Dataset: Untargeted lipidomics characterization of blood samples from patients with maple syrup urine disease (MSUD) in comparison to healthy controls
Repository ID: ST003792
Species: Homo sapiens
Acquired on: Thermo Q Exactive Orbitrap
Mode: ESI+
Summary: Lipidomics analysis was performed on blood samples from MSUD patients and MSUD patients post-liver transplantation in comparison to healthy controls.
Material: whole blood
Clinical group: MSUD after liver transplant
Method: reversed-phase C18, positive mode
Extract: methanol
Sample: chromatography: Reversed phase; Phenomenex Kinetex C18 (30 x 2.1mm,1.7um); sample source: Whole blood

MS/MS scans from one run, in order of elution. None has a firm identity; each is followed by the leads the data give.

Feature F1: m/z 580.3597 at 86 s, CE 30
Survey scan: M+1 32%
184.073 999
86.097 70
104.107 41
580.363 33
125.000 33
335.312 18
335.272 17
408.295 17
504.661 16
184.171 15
Ion C28H55NO9P+, likely [M+H]+ of C28H54NO9P; structure open.
Assigned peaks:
  86.097: C5H12N+
  104.107: C5H14NO+
  184.073: C5H15NO4P+
  580.363: C28H55NO9P+ (precursor)

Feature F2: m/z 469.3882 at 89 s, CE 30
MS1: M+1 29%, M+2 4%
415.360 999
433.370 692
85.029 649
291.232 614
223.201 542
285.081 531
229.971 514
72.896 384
Tentative composition C28H53O5+. Much of the strong signal is not assigned to this ion.

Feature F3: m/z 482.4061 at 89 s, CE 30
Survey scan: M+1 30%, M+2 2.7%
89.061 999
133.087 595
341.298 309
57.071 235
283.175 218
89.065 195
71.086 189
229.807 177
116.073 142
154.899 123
Ion C25H56NO7+, likely [M+NH4]+ of C25H52O7; structure open. A better scan would help confirm this.
Chance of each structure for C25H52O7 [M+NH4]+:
  CCCCCCCCCCCCCOCCOCCOCCOCCOCCOCCO 0.34
  other 0.66
Assigned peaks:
  57.071: C4H9+
  71.086: C5H11+

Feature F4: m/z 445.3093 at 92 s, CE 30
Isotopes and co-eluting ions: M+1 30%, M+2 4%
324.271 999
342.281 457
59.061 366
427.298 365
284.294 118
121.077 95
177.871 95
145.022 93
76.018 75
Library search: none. Formula: undetermined. Small ions: 121.077 C7H9N2+, 59.061 C2H7N2+.

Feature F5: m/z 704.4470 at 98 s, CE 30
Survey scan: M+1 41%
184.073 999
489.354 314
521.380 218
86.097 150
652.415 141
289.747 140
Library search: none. Candidate ion formulas, none certain: C38H62N3O9+ (88% of fragment height). Small ions: 86.097 C5H12N+.

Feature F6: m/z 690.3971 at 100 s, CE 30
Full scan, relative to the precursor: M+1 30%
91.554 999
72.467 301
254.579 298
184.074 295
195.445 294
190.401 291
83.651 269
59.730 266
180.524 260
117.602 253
Tentative composition C34H61NO11P+. Much of the strong signal is not assigned to this ion.

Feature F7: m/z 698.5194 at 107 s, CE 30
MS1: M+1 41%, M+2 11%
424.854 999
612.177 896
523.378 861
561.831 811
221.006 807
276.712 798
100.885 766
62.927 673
Reads as inorganic or metal-containing ion.

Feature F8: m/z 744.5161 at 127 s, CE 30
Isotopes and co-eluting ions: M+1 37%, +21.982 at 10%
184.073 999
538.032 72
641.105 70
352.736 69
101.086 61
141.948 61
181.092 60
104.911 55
Probably PC 32:3;O, C40H74NO9P, as [M+H]+.
Assigned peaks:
  184.073: C5H15NO4P+

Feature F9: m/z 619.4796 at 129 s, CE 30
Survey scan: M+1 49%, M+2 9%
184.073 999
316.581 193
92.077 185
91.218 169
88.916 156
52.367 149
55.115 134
Tentative composition C33H68N2O6P+.

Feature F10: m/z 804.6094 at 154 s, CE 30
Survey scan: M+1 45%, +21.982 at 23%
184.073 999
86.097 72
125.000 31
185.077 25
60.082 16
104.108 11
Ion C44H87NO9P+, likely [M+H]+ of C44H86NO9P; structure open. Class: Glycerophospholipids.
Assigned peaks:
  86.097: C5H12N+
  184.073: C5H15NO4P+

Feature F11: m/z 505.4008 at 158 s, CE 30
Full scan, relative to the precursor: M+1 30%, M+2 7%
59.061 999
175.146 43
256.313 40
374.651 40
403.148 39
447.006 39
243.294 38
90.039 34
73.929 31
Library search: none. Candidate ion formulas, none certain: C30H53N2O4+ (47% of fragment height). Small ions: 59.061 C2H7N2+.

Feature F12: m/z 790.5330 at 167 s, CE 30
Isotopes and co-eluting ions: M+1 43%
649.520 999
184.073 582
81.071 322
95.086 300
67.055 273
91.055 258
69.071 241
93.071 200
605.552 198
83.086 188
The ion is C45H77NO8P+.
Assigned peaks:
  67.055: C5H7+
  69.071: C5H9+
  81.071: C6H9+
  83.086: C6H11+
  91.055: C7H7+
  93.071: C7H9+
  95.086: C7H11+
  184.073: C5H15NO4P+
  605.552: C39H73O4+

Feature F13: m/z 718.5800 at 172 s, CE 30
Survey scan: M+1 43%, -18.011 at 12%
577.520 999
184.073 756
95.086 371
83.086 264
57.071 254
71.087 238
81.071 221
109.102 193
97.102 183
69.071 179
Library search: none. Formula: undetermined. Small ions: 109.102 C8H13+, 97.102 C7H13+, 95.086 C7H11+, 83.086 C6H11+, 81.071 C6H9+, 71.087 C5H11+, 69.071 C5H9+, 57.071 C4H9+.

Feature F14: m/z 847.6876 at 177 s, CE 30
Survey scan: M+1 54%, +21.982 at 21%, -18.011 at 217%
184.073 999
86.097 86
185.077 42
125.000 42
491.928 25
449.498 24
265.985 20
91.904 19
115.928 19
Tentative composition C47H96N2O8P+. This ion alone may not settle the call.
Assigned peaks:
  86.097: C5H12N+
  125.000: C2H6O4P+
  184.073: C5H15NO4P+

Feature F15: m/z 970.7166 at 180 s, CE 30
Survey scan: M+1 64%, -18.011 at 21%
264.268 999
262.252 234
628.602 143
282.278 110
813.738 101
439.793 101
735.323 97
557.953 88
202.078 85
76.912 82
The ion is C54H100NO13+. A better scan would help confirm this.

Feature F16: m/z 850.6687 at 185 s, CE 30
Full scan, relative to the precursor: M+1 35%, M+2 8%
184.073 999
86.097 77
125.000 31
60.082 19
Probably PC O-42:5, C50H92NO7P, as [M+H]+.
Assigned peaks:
  86.097: C5H12N+
  184.073: C5H15NO4P+

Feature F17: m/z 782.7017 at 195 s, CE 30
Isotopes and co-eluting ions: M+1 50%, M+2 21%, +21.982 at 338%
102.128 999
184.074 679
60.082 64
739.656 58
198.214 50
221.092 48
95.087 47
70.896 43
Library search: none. Formula: undetermined. Small ions: 102.128 C6H16N+, 60.082 C3H10N+.

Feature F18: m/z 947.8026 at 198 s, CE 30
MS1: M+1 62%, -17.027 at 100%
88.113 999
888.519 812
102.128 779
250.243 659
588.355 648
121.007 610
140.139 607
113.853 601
Tentative composition C57H107N2O8+. This ion alone may not settle the call. Much of the strong signal is not assigned to this ion.

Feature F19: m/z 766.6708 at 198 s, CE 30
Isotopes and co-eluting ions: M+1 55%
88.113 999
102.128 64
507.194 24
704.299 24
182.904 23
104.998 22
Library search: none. Formula: undetermined. Small ions: 102.128 C6H16N+, 88.113 C5H14N+.

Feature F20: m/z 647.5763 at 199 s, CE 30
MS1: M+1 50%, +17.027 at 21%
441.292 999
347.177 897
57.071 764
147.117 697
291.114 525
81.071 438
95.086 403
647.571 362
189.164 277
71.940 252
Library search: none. Formula: undetermined. Small ions: 147.117 C11H15+, 95.086 C7H11+, 81.071 C6H9+, 57.071 C4H9+.

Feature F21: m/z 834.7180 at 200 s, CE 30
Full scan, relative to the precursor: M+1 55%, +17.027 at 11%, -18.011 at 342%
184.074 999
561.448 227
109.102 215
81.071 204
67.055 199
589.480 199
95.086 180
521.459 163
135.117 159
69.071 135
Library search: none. Formula: undetermined. Small ions: 135.117 C10H15+, 109.102 C8H13+, 95.086 C7H11+, 81.071 C6H9+, 69.071 C5H9+, 67.055 C5H7+.

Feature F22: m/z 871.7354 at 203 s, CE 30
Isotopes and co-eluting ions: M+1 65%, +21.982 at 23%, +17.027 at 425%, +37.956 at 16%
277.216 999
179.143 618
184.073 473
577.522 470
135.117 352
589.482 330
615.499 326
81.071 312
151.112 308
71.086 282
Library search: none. Formula: undetermined. Small ions: 135.117 C10H15+, 81.071 C6H9+, 71.086 C5H11+.

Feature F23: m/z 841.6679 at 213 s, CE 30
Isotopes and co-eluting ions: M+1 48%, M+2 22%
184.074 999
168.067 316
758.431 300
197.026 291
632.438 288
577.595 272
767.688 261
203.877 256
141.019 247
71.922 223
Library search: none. Formula: undetermined. Small ions: 168.067 C8H10NO3+, 141.019 C6H5O4+.

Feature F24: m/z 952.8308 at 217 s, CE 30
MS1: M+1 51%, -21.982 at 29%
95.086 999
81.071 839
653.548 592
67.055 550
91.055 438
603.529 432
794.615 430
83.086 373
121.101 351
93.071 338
Tentative composition C61H110NO6+.
Assigned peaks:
  67.055: C5H7+
  81.071: C6H9+
  83.086: C6H11+
  91.055: C7H7+
  93.071: C7H9+
  95.086: C7H11+
  121.101: C9H13+

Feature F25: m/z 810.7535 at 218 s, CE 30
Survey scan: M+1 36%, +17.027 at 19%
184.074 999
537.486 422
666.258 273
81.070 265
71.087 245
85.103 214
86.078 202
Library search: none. Formula: undetermined. Small ions: 81.070 C6H9+, 71.087 C5H11+.

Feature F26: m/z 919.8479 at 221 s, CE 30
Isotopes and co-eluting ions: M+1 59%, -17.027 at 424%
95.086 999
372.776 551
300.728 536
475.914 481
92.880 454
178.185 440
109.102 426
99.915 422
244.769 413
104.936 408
Tentative composition C57H111N2O6+. This ion alone may not settle the call. Much of the strong signal is not assigned to this ion.

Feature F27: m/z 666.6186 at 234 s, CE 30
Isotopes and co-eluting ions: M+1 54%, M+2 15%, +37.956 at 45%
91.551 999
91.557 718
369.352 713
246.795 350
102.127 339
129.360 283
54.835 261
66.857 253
The ion is C45H80NO2+. Much of the strong signal is not assigned to this ion.

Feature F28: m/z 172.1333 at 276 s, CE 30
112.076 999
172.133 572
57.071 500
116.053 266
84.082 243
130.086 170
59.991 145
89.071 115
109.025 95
Tentative composition C9H18NO2+. The call may need more than this one scan. The spectrum may be mixed.
Assigned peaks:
  57.071: C4H9+
  84.082: C5H10N+ (loss of C4H8O2)
  112.076: C6H10NO+ (loss of C3H8O)
  130.086: C6H12NO2+ (loss of C3H6)
  172.133: C9H18NO2+ (precursor)

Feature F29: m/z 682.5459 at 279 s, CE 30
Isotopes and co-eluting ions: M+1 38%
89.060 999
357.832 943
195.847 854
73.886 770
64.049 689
Reads as inorganic or metal-containing ion.

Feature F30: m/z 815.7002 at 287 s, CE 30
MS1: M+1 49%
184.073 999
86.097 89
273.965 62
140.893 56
Ion C47H96N2O6P+, likely [M+H]+ of C47H95N2O6P; structure open.
Assigned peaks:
  86.097: C5H12N+
  184.073: C5H15NO4P+
